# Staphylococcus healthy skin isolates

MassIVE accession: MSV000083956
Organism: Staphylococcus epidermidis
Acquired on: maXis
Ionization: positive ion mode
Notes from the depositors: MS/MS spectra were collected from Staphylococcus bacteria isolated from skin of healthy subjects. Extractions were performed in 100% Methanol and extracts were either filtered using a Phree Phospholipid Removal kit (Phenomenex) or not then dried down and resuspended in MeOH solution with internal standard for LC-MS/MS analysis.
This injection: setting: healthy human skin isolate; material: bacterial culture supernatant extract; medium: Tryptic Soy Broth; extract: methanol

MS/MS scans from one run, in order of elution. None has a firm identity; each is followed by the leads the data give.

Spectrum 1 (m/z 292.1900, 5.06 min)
  120.082 / 41 C8H10N+
  121.087 / 4
  127.110 / 5 C8H15O+
  165.943 / 2
  166.085 / 100 C9H12NO2+
  167.090 / 10
  227.067 / 3
  246.184 / 7 C16H24NO+
  247.170 / 2
  292.190 / 12 precursor
[M+H]+ of C17H25NO3; best candidate, uncertain: Phe-C8:0, CCCCCCCC(=O)NC(Cc1ccccc1)C(=O)O. Likely class: Carboxylic acids and derivatives.
Candidates for C17H25NO3 [M+H]+, with the chance of each: 54% Phe-C8:0, CCCCCCCC(=O)NC(Cc1ccccc1)C(=O)O; 46% not listed

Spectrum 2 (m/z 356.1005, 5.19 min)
  211.053 / 18
  228.081 / 22 C17H10N+
  255.094 / 21 C18H11N2+
  282.101 / 22 C19H12N3+
  309.066 / 18
  310.059 / 25
  310.097 / 100 C20H12N3O+
  311.101 / 47
  328.111 / 48 C20H14N3O2+
  338.094 / 20 C21H12N3O2+
C21H14N3O3+; most likely C21H13N3O3 as [M+H]+. No structure assigned. A better scan would help confirm this.
Candidates for C21H13N3O3 [M+H]+, with the chance of each: 27% O=C(O)c1cc2c([nH]c3ccccc32)c(=O)c(-c2c[nH]c3ccccc23)n1; 3% Pityriacitrin B, O=C(O)c1cc2c([nH]c3ccccc32)c(C(=O)c2c[nH]c3ccccc23)n1; 70% not listed

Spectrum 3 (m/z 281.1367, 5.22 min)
  81.028 / 13
  84.043 / 14
  103.038 / 16 C4H7O3+
  107.086 / 28 C8H11+
  120.086 / 14
  129.052 / 26
  135.081 / 100 C9H11O+
  147.062 / 13
  279.186 / 15
  281.133 / 22
The ion is C15H21O5+. A better scan would help confirm this.
Candidates for C15H22O6 [M+H-H2O]+, with the chance of each: 9% Cc1ccc(C2OC(CO)C(O)C(C(O)CO)O2)cc1C; 5% Cc1ccc(C2OCC(O)C(C(O)C(O)CO)O2)cc1C; 86% not listed

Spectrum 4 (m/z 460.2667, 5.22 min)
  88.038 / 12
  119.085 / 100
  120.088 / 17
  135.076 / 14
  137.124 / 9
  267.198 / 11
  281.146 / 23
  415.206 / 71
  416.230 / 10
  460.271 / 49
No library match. Formula: undetermined. Losses from the precursor: C2H7N to 415.206. Fragments with one fitting formula: 88.038 C3H6NO2+.

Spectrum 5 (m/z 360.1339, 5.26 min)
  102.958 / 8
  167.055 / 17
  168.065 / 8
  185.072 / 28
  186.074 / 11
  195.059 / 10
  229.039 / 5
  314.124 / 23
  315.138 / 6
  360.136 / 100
Tentative composition C21H18N3O3+.

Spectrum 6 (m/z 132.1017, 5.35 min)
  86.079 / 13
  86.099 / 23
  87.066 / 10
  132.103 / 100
C6H14NO2+; most likely C6H13NO2 as [M+H]+. No structure assigned.

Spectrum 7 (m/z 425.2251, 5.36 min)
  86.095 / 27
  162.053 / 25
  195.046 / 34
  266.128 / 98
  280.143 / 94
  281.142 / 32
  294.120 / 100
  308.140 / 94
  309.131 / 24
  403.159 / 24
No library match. Formula: undetermined. Fragments with one fitting formula: 86.095 C5H12N+.

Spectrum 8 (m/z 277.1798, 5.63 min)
  120.075 / 16
  136.933 / 14
  147.043 / 35 C9H7O2+
  148.997 / 21
  165.055 / 52 C9H9O3+
  204.101 / 19
  221.050 / 13
  221.116 / 100 C13H17O3+
  222.108 / 23
  266.152 / 13
Tentative composition C17H25O3+.
